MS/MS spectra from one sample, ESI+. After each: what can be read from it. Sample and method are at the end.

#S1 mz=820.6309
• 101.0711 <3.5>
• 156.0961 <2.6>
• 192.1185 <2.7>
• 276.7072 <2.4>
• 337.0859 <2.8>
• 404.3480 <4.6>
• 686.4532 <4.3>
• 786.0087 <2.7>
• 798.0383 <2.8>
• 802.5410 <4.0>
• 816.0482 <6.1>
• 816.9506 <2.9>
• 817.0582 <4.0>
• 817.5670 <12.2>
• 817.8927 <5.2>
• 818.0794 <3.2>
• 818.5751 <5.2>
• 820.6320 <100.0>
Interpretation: Small ions: 101.0711 C4H9N2O+. It comes off at 612 s.

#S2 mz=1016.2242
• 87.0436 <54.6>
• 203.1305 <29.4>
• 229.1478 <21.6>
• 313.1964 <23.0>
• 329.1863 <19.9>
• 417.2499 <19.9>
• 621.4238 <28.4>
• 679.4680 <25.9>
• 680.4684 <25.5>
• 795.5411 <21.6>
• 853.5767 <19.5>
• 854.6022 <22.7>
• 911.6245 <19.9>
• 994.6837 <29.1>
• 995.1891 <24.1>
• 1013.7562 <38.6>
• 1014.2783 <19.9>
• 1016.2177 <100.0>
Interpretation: Small ions: 87.0436 C4H7O2+. It comes off at 610 s.

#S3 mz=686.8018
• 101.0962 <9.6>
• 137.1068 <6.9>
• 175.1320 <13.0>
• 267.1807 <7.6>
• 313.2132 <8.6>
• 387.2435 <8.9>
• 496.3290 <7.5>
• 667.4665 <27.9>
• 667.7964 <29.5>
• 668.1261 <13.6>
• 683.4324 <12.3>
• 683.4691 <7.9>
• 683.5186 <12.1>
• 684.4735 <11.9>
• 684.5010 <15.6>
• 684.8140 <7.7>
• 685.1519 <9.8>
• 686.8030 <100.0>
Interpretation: Small ions: 137.1068 C8H13N2+, 101.0962 C6H13O+. It comes off at 606 s.

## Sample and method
Organism: Homo sapiens
Acquired on: maXis
Sample metadata: material: feces
Study: Danone fermentation study
Keywords: fecal, fermentation, fermented foods
Repository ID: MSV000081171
